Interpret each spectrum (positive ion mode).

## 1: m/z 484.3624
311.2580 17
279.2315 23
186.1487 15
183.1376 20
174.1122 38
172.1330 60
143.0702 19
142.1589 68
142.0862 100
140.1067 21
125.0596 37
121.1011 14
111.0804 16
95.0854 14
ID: C27H50NO6+; most likely C27H49NO6 as [M+H]+. No structure assigned. (p = 0.85). Retention 6.1 min.

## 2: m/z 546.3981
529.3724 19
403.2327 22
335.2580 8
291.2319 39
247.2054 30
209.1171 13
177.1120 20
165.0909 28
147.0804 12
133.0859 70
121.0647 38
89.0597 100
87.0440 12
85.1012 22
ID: Neutral losses: NH3 to 529.3724. [M+NH4]+ of C29H52O8; a weak lead is CCCCCCCCCc1ccc(OCCOCCOCCOCCOCCOCCOCCO)cc1 or something close to it. (p = 0.52). Retention 6.1 min.
Structure candidates for C29H52O8 [M+NH4]+, most likely first: CCCCCCCCCc1ccc(OCCOCCOCCOCCOCCOCCOCCO)cc1 (0.22); CCCCCCC(C)(C)c1ccc(OCCOCCOCCOCCOCCOCCOCCO)cc1 (0.18); none of these (0.60)

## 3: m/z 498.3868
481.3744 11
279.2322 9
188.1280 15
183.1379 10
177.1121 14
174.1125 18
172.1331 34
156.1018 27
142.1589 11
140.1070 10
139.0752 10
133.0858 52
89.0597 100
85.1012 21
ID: Fragments with one fitting formula: 174.1125 C8H16NO3+, 172.1331 C9H18NO2+, 156.1018 C8H14NO2+, 142.1589 C9H20N+, 140.1070 C8H14NO+, 133.0858 C6H13O3+, 89.0597 C4H9O2+, 85.1012 C6H13+. Often a marker: 133.0858 (polyethylene glycol unit), 89.0597 (polyethylene glycol unit); isomers are possible. No formula scored well. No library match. Retention 6.1 min.

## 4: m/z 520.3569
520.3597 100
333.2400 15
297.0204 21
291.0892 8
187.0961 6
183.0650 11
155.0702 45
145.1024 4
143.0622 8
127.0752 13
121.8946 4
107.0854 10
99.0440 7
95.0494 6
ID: Fragments with one fitting formula: 155.0702 C8H11O3+, 127.0752 C7H11O2+, 107.0854 C8H11+, 99.0440 C5H7O2+, 95.0494 C6H7O+. No formula scored well. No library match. Retention 6.1 min.

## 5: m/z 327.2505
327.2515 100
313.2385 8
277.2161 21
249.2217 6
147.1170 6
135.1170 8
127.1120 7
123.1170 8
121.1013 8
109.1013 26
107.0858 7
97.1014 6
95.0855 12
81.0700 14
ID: C19H35O4+; most likely C19H34O4 as [M+H]+. No structure assigned. (p = 0.87). Retention 6.2 min.

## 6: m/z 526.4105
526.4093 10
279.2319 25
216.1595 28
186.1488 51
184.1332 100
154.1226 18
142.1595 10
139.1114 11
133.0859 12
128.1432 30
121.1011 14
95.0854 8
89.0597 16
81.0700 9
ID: The ion is C30H56NO6+. A better scan would help confirm this. (p = 0.90). Retention 6.2 min.

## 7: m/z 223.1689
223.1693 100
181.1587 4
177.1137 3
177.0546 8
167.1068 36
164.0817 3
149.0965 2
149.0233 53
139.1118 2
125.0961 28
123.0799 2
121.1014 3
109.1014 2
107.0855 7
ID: Neutral losses: C4H8 to 167.1068. C14H23O2+; most likely C14H22O2 as [M+H]+. No structure assigned. (p = 0.74). Retention 6.2 min.

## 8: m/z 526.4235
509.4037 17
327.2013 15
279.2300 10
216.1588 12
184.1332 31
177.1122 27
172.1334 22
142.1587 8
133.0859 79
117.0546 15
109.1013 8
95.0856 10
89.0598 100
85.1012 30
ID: Fragments with one fitting formula: 172.1334 C9H18NO2+, 142.1587 C9H20N+, 133.0859 C6H13O3+, 117.0546 C5H9O3+, 109.1013 C8H13+, 95.0856 C7H11+, 89.0598 C4H9O2+, 85.1012 C6H13+. Often a marker: 133.0859 (polyethylene glycol unit), 89.0598 (polyethylene glycol unit); isomers are possible. Formula candidates: C27H61NO6P+ (80% of fragment height). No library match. Retention 6.3 min.

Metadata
Source given for the study: environmental samples
MS platform: Q Exactive
Study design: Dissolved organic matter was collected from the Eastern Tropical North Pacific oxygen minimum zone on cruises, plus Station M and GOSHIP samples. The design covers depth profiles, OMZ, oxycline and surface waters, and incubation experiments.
Extract: solid phase extraction (PPL), methanol
Method: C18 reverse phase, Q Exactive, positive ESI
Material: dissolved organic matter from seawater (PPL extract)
Study: Lab ETNP 2017 and 2018
Accession: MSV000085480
